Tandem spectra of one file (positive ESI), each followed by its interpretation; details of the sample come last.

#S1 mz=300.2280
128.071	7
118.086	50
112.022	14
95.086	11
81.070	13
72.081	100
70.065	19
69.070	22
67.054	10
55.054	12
Ion formula probably C15H30N3O3+. This ion alone may not settle the call. Estimated probability 0.52. It comes off at 2.6 min.
Fragment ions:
  55.054: C4H7+
  67.054: C5H7+
  69.070: C5H9+
  70.065: C4H8N+
  72.081: C4H10N+
  81.070: C6H9+
  95.086: C7H11+
  118.086: C5H12NO2+
  128.071: C6H10NO2+

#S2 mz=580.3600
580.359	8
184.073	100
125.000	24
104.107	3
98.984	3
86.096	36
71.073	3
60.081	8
Likely formula C28H54NO9P ([M+H]+, ion C28H55NO9P+). Likely class: Glycerophospholipids. Estimated probability 0.79. It comes off at 3.0 min.
Fragment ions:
  60.081: C3H10N+
  86.096: C5H12N+
  125.000: C2H6O4P+
  184.073: C5H15NO4P+
  580.359: precursor

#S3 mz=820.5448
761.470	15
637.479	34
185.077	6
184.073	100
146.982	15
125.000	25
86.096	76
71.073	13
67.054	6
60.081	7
Losses from the precursor: C3H9N to 761.470. By mass alone: 86.096 C5H12N+, 67.054 C5H7+, 60.081 C3H10N+. It comes off at 3.5 min.

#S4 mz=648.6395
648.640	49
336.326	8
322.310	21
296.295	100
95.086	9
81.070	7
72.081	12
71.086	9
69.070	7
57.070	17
Ion formula probably C41H82N3O2+. Estimated probability 0.69. It comes off at 3.7 min.
Fragment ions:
  57.070: C4H9+
  69.070: C5H9+
  71.086: C5H11+
  72.081: C4H10N+
  81.070: C6H9+
  95.086: C7H11+
  296.295: C19H38NO+
  322.310: C21H40NO+
  336.326: C22H42NO+
  648.640: precursor
Ranked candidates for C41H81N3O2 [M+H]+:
  CCCCCCCCC=CCCCCCCCC(=O)NCCCCNCCCNC(=O)CCCCCCCCCCCCCCC (in silico) (0.18)
  none of these (0.82)

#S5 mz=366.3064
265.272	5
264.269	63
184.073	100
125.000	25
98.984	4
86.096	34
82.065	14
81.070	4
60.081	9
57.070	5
By mass alone: 86.096 C5H12N+, 82.065 C5H8N+, 60.081 C3H10N+, 57.070 C4H9+. It comes off at 4.1 min.

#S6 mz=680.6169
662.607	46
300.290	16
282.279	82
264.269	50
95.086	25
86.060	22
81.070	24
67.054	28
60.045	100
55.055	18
Likely the lipid Cer 42:2;O4 (C42H81NO5, [M+H]+). Estimated probability 0.78. It comes off at 4.3 min.
Fragment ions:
  55.055: C4H7+
  60.045: C2H6NO+
  67.054: C5H7+
  81.070: C6H9+
  86.060: C4H8NO+
  95.086: C7H11+
  264.269: C18H34N+
  282.279: C18H36NO+
  300.290: C18H38NO2+
  662.607: C42H80NO4+ (H2O lost)

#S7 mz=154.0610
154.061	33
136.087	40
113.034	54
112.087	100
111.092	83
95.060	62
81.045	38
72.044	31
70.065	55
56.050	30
Ion formula probably C6H8N3O2+. Estimated probability 0.59. It comes off at 5.3 min.
Fragment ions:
  56.050: C3H6N+ (C3H2N2O2 lost)
  70.065: C4H8N+ (C2N2O2 lost)
  72.044: C3H6NO+ (C3H2N2O lost)
  81.045: C4H5N2+ (C2H3NO2 lost)
  95.060: C5H7N2+ (CHNO2 lost)
  113.034: C4H5N2O2+ (C2H3N lost)
  154.061: precursor

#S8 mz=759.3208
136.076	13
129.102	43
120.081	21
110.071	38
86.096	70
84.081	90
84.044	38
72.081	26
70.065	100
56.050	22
By mass alone: 136.076 C8H10NO+, 129.102 C6H13N2O+, 120.081 C8H10N+, 110.071 C5H8N3+, 86.096 C5H12N+, 84.081 C5H10N+, 84.044 C4H6NO+, 72.081 C4H10N+, 70.065 C4H8N+, 56.050 C3H6N+. It comes off at 6.2 min.

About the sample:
Organism: Mus musculus
Mass spectrometer: Q Exactive
Treatment: uninfected control
Material: small intestine tissue
Setting: ileum
Method: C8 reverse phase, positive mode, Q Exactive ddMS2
Time: 89 days post infection
Distance from anus: 10 cm
Health: healthy
Project: Mice GIMap Small-Intestine Positive
